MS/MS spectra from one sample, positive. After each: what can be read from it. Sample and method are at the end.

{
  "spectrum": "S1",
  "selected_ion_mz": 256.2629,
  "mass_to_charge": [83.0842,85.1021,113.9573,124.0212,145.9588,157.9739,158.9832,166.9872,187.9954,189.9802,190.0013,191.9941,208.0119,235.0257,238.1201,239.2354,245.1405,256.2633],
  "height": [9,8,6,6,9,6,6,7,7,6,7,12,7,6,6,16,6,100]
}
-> Best ion formula, uncertain: C16H34NO+. RT = 9.4 min

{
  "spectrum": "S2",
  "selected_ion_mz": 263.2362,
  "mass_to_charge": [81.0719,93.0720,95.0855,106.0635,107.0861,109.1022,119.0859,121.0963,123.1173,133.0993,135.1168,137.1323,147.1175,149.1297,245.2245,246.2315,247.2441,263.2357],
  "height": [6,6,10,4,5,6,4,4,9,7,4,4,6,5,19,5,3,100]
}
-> Ion formula C18H31O+; adduct and structure open. A better scan would help confirm this. RT = 9.8 min

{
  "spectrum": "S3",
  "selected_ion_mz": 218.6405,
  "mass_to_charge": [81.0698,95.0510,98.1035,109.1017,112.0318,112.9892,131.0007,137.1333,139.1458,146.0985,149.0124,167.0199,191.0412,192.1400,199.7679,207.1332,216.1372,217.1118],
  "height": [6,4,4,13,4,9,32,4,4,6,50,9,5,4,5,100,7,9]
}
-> No annotation. RT = 9.7 min

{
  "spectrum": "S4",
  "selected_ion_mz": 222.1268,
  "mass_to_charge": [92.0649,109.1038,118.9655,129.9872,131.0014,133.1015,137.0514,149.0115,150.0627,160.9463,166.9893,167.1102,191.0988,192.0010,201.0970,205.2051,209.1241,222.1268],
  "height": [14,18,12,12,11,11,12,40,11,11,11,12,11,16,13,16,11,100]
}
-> Small ions: 133.1015 C10H13+. RT = 9.4 min

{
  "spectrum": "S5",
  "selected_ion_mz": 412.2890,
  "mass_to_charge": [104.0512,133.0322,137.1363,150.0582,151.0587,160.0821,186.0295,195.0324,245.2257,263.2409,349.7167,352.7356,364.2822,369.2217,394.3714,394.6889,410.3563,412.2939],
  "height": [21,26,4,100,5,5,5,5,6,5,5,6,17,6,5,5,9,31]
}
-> Likely the lipid FA 18:2 amide of methionine (C23H41NO3S, [M+H]+). Confidence 0.75. RT = 9.4 min.
Peaks:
133.0322 C5H9O2S+
150.0582 C5H12NO2S+
245.2257 C18H29+

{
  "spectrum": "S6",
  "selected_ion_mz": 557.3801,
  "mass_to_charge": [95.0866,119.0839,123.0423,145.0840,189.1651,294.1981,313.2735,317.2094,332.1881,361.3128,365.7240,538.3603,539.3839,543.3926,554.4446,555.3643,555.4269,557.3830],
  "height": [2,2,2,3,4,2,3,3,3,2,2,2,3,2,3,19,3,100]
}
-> Best ion formula, uncertain: C32H54NaO6+. RT = 9.3 min

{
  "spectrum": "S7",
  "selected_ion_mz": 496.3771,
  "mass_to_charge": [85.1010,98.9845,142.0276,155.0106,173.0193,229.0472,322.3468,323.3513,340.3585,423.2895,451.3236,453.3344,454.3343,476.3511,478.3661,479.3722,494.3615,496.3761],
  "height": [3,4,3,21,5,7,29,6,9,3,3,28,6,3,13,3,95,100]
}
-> Ion formula C25H55NO6P+; adduct and structure open. RT = 9.6 min

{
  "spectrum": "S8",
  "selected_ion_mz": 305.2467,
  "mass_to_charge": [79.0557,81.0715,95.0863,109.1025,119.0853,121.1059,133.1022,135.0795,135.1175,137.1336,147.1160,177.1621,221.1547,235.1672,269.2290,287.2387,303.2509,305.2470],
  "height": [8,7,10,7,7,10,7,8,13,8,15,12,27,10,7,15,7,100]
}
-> Ion formula C20H33O2+; adduct and structure open. RT = 9.8 min

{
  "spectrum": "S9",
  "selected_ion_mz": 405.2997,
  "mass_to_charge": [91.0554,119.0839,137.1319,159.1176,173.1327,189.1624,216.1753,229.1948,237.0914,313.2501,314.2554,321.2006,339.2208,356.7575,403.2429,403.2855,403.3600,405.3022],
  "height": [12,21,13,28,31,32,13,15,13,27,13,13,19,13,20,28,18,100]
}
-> Best ion formula, uncertain: C25H41O4+. RT = 9.4 min

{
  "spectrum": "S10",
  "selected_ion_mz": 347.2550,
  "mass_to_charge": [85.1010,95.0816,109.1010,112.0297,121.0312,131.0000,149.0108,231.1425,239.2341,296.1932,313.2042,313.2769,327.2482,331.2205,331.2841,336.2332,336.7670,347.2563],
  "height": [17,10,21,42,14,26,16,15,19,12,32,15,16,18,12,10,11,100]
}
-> Losses from the precursor: HF to 327.2482. Small ions: 109.1010 C8H13+, 85.1010 C6H13+. RT = 9.5 min

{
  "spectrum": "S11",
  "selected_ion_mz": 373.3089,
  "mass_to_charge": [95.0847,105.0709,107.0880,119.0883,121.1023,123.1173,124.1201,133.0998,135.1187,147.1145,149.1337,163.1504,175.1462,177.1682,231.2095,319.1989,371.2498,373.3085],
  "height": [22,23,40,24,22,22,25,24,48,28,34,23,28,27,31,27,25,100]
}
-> Best ion formula, uncertain: C25H41O2+. Much of the strong signal is not assigned to this ion. RT = 9.3 min

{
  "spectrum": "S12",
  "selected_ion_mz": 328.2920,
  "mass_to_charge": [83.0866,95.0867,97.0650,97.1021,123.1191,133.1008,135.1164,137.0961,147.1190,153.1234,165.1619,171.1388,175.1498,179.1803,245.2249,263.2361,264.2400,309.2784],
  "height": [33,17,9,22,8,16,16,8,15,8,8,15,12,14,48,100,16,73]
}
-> Small ions: 97.1021 C7H13+, 97.0650 C6H9O+. RT = 9.8 min

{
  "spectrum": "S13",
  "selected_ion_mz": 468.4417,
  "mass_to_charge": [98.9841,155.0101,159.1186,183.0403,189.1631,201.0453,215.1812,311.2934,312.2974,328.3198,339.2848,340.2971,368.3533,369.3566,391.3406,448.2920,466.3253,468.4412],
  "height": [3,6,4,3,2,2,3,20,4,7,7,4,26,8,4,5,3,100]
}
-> Best ion formula, uncertain: C29H58NO3+. Confidence 0.90. RT = 9.4 min.
Peaks:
189.1631 C14H21+
311.2934 C20H39O2+
328.3198 C20H42NO2+
368.3533 C23H46NO2+
468.4412 C29H58NO3+ precursor

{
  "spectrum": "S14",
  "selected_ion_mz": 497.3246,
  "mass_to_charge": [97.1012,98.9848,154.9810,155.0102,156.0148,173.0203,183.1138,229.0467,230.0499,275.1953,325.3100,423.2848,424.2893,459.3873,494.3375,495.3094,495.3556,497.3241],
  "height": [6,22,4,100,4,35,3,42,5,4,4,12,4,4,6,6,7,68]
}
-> Likely the lipid LPG O-18:1 (C24H49O8P, [M+H]+). Confidence 0.88. RT = 9.5 min.
Peaks:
97.1012 C7H13+
98.9848 H4O4P+
155.0102 C3H8O5P+
173.0203 C3H10O6P+
229.0467 C6H14O7P+
325.3100 C21H41O2+
497.3241 C24H50O8P+ precursor

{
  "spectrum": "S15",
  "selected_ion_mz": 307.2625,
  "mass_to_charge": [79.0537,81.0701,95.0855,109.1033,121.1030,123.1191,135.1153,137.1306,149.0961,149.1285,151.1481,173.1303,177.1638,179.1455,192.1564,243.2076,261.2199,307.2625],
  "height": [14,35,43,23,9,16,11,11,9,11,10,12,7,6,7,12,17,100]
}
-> Ion formula C20H35O2+; adduct and structure open. A better scan would help confirm this. RT = 9.5 min

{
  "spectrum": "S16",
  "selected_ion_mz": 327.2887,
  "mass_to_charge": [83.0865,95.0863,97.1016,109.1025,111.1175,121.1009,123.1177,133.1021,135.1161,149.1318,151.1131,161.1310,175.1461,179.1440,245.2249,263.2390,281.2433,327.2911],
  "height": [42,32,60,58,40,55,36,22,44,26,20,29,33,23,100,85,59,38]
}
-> Ion formula C20H39O3+; adduct and structure open. A better scan would help confirm this. RT = 9.6 min

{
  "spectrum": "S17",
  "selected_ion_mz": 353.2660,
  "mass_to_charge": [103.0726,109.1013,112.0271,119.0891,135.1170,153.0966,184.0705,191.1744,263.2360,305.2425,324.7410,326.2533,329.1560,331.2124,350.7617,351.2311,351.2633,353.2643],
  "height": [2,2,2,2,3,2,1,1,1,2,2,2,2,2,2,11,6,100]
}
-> Ion formula C19H38NaO4+; adduct and structure open. Another ion of the same compound would help confirm this. RT = 9.7 min

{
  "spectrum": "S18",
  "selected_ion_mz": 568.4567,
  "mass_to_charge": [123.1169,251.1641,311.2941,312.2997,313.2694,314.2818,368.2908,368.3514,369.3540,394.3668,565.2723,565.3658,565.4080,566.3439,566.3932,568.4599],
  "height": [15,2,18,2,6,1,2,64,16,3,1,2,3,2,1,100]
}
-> C33H62NO6+; most likely C33H61NO6 as [M+H]+. No structure assigned. Confidence 0.82. RT = 9.6 min.
Candidates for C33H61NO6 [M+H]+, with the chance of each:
CCCCCCCCCCCCCCCCCC(=O)OCCN1C(C)(C)CC(OC(=O)CCC(=O)O)CC1(C)C (in silico) 0.21
none of these 0.79
Peaks:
123.1169 C9H15+
311.2941 C20H39O2+
368.3514 C23H46NO2+
394.3668 C25H48NO2+
568.4599 C33H62NO6+ precursor

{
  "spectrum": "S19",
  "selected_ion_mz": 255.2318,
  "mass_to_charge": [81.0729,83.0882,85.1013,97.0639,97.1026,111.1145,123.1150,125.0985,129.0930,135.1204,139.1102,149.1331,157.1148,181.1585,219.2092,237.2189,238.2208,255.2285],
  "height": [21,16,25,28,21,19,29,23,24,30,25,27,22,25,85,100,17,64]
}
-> Small ions: 85.1013 C6H13+. RT = 9.5 min

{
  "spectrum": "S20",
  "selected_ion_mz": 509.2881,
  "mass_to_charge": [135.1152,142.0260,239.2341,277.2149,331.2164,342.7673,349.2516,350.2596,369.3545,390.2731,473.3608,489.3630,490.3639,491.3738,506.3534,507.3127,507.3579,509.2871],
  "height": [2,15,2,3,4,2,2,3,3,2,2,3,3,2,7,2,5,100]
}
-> Best ion formula, uncertain: C29H42NaO6+. A better scan would help confirm this. RT = 9.7 min

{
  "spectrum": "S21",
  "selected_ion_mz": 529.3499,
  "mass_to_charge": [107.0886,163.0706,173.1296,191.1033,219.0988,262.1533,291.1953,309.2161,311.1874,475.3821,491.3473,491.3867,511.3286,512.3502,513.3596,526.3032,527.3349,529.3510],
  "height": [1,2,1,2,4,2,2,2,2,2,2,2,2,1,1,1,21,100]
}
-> Best ion formula, uncertain: C30H50NaO6+. RT = 9.5 min

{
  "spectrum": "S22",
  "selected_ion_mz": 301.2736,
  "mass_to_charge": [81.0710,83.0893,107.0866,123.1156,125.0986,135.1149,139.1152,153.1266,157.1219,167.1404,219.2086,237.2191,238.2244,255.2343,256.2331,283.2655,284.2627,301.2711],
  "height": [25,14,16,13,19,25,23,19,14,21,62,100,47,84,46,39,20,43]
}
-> Best ion formula, uncertain: C18H37O3+. RT = 9.3 min

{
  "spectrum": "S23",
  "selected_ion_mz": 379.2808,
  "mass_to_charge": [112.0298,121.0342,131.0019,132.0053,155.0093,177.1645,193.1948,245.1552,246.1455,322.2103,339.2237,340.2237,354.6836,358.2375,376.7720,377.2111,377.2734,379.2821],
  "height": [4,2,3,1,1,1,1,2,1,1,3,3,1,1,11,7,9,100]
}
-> Best ion formula, uncertain: C21H40NaO4+. Another ion of the same compound would help confirm this. RT = 9.7 min

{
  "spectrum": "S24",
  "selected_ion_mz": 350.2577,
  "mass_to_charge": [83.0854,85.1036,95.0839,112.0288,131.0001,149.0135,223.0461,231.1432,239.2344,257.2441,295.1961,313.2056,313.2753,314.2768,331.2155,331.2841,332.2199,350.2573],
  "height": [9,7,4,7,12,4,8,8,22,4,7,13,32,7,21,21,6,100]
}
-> Small ions: 83.0854 C6H11+. RT = 9.6 min

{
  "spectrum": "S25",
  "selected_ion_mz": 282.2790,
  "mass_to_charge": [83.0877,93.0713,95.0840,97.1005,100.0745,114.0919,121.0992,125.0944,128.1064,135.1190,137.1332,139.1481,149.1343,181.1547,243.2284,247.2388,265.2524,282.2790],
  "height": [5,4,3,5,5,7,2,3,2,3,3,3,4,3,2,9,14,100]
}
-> C18H36NO+; most likely C18H35NO as [M+H]+. No structure assigned. RT = 9.7 min

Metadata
Organism: Mus musculus
MS platform: maXis
Study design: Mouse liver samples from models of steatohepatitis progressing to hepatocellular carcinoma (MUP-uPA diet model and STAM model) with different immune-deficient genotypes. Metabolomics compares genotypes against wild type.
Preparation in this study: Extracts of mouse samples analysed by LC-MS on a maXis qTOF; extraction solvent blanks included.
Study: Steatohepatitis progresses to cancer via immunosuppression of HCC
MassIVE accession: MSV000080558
